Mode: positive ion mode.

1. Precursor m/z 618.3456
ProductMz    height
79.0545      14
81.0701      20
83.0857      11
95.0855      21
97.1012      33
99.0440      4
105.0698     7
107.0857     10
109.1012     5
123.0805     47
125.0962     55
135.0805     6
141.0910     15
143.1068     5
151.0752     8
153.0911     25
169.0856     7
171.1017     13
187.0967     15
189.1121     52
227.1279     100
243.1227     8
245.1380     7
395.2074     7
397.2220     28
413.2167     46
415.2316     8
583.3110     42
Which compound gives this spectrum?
Small ions: 171.1017 C9H15O3+, 141.0910 C8H13O2+, 107.0857 C8H11+, 97.1012 C7H13+, 95.0855 C7H11+, 83.0857 C6H11+, 81.0701 C6H9+, 79.0545 C6H7+. No formula scored well. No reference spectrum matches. Observed at 5.1 min.

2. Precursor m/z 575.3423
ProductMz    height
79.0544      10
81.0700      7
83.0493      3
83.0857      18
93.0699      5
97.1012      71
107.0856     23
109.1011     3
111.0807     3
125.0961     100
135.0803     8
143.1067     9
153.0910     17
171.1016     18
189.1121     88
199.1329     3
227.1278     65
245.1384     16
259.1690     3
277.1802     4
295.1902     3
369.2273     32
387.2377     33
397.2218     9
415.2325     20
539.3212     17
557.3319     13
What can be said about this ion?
Precursor loses H2O to 557.3319, 2 H2O to 539.3212. Ion formula probably C29H51O11+. Observed at 5.1 min.

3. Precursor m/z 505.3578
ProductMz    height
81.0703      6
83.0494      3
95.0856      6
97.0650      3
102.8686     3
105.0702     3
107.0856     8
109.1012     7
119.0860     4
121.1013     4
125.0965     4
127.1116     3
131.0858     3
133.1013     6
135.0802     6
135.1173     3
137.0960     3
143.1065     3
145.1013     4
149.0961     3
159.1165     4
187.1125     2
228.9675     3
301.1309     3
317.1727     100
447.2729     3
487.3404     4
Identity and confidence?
Small ions: 133.1013 C10H13+, 109.1012 C8H13+, 107.0856 C8H11+, 95.0856 C7H11+, 81.0703 C6H9+. No formula scored well. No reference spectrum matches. Observed at 5.1 min.

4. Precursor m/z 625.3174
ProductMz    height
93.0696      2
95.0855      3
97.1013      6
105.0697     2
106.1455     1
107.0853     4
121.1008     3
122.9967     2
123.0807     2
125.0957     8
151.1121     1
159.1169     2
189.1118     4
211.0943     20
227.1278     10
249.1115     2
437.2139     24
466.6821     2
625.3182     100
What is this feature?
Ion formula probably C30H50NaO12+. Observed at 5.2 min.

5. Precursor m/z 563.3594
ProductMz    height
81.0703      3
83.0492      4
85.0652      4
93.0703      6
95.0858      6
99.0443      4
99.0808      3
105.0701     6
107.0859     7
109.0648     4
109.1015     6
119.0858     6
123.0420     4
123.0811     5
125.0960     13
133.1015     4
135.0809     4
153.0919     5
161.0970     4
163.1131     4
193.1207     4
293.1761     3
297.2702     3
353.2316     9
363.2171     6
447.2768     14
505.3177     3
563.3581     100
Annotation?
Ion formula probably C32H51O8+. This scan alone may not settle the call. (p = 0.75). Observed at 5.1 min.

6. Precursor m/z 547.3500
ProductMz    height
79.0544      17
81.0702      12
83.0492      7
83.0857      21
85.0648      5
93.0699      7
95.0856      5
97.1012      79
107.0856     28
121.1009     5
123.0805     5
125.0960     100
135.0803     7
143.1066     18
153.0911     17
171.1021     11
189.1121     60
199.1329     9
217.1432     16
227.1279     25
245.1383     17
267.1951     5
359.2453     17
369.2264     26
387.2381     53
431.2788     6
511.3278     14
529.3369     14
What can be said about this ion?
Precursor loses 2 H2O to 511.3278. Ion C28H51O10+, likely [M+H]+ of C28H50O10; structure open. (p = 0.83). Observed at 5.0 min.

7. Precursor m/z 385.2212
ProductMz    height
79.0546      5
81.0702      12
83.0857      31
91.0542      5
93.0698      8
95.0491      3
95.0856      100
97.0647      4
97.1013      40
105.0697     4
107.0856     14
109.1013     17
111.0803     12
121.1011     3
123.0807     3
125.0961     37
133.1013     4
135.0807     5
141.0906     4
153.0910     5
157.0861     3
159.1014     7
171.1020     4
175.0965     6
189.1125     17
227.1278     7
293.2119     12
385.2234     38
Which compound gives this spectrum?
Small ions: 111.0803 C7H11O+, 109.1013 C8H13+, 107.0856 C8H11+, 97.1013 C7H13+, 95.0856 C7H11+, 93.0698 C7H9+, 83.0857 C6H11+, 81.0702 C6H9+. Ranked ion formulas (unconfirmed): C20H33O7+ 0.49. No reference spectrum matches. Observed at 5.2 min.

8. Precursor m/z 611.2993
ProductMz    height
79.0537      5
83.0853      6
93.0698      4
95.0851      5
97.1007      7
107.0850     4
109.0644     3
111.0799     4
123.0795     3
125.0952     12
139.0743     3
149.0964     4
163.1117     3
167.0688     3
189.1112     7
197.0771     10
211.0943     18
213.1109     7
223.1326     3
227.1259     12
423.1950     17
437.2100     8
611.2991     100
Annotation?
Small ions: 163.1117 C11H15O+, 149.0964 C10H13O+, 107.0850 C8H11+, 97.1007 C7H13+, 95.0851 C7H11+, 93.0698 C7H9+, 83.0853 C6H11+, 79.0537 C6H7+. No formula scored well. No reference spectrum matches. Observed at 5.0 min.

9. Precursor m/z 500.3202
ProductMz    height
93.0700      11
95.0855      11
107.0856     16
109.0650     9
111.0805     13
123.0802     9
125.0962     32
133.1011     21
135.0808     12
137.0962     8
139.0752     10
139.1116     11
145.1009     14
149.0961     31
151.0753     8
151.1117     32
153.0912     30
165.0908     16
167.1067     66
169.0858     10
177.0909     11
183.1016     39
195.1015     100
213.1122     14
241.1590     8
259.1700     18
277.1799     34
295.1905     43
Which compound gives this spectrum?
Ion C26H46NO8+, likely [M+NH4]+ of C26H42O8; structure open. This scan alone may not settle the call. (p = 0.84). Observed at 5.1 min.

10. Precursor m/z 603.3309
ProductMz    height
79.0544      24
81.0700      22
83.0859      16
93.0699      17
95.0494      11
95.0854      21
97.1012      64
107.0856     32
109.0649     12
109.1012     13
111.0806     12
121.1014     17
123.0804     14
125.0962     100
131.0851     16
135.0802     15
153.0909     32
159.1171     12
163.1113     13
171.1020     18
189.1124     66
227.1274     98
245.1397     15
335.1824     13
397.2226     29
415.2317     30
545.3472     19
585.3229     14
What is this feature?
Small ions: 171.1020 C9H15O3+, 107.0856 C8H11+, 97.1012 C7H13+, 95.0854 C7H11+, 93.0699 C7H9+, 83.0859 C6H11+, 81.0700 C6H9+, 79.0544 C6H7+. No formula scored well. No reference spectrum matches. Observed at 5.2 min.

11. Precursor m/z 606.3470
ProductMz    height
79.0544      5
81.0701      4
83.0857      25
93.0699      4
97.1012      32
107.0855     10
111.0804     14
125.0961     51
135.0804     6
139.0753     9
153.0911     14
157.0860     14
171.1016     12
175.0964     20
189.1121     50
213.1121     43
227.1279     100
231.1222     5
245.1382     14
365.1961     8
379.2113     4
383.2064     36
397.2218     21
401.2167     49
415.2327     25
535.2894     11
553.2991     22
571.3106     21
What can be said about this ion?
Precursor loses H2O + NH3 to 571.3106. Ion formula probably C29H52NO12+. Observed at 5.0 min.

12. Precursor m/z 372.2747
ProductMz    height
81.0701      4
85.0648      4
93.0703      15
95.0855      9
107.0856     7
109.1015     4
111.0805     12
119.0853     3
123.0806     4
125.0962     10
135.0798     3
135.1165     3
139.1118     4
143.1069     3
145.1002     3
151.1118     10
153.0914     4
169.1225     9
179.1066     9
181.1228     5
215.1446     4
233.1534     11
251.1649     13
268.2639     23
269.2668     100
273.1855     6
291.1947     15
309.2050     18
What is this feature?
Ion formula probably C20H38NO5+. The call may need more than this one scan. Observed at 5.2 min.

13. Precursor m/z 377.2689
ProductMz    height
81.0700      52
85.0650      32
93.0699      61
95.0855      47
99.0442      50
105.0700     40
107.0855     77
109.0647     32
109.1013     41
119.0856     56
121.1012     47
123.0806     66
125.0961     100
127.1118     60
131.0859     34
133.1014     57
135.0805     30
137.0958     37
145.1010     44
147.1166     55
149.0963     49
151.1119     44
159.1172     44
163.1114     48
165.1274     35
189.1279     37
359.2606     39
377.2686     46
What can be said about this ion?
Ion formula probably C23H37O4+. This scan alone may not settle the call. (p = 0.78). Observed at 5.2 min.

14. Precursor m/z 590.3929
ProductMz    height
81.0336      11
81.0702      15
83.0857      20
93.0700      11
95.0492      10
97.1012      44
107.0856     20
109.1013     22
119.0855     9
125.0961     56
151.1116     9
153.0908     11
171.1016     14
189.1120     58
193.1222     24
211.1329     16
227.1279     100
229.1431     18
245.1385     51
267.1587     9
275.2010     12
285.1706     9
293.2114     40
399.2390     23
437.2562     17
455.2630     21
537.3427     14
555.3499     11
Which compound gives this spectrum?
Small ions: 171.1016 C9H15O3+, 109.1013 C8H13+, 107.0856 C8H11+, 97.1012 C7H13+, 93.0700 C7H9+, 83.0857 C6H11+, 81.0702 C6H9+, 81.0336 C5H5O+. No formula scored well. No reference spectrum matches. Observed at 5.1 min.

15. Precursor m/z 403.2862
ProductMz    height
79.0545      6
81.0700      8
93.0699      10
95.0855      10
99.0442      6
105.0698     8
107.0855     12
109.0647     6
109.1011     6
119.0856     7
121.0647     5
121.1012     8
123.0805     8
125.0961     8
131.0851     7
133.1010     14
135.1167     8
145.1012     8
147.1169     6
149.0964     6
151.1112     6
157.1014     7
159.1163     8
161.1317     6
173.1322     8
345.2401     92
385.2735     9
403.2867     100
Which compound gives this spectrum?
Small ions: 159.1163 C12H15+, 145.1012 C11H13+, 135.1167 C10H15+, 133.1010 C10H13+, 107.0855 C8H11+, 95.0855 C7H11+, 93.0699 C7H9+, 81.0700 C6H9+. No formula scored well. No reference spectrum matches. Observed at 5.1 min.

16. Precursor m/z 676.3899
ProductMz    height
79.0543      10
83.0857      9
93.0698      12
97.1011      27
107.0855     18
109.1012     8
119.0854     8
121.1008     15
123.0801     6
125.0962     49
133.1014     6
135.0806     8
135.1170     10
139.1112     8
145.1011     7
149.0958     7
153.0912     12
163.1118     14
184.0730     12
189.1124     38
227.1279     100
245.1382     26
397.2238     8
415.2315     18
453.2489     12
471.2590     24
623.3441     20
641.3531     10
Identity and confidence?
Precursor loses H2O + NH3 to 641.3531. Ion formula probably C33H58NO13+. Another ion of the same compound would help confirm this. (p = 0.56). Observed at 5.2 min.

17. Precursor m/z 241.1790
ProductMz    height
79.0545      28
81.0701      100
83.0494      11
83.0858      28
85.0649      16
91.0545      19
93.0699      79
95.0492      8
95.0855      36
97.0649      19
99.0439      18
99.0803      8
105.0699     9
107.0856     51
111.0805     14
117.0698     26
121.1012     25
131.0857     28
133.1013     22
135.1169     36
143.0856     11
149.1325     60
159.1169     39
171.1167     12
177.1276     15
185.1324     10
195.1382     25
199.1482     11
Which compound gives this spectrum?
Precursor loses C2H6O to 195.1382. Tentatively the lipid FA 12:2;O ethyl ester (C14H24O3, [M+H]+). (p = 0.58). Observed at 5.1 min.

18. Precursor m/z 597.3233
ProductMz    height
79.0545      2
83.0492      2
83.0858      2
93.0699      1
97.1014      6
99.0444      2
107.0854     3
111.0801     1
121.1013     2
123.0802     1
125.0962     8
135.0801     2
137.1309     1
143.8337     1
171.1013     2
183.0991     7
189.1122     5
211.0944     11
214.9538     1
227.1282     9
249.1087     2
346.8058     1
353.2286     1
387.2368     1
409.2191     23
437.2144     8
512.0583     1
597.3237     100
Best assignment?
Ion formula probably C29H50NaO11+. Observed at 5.1 min.

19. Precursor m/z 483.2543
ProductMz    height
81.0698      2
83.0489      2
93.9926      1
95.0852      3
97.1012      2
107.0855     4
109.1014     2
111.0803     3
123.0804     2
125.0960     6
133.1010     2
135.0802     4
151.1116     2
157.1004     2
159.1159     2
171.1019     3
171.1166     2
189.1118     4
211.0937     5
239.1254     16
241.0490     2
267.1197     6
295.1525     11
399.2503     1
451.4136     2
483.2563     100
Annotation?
Ion formula probably C23H40NaO9+. (p = 0.59). Observed at 5.2 min.

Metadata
Study organism: Homo sapiens
Acquired on: Q Exactive
Material: surface swab
Extract: ethanol
Setting: house
Dataset: Homechem LCMS data
Accession: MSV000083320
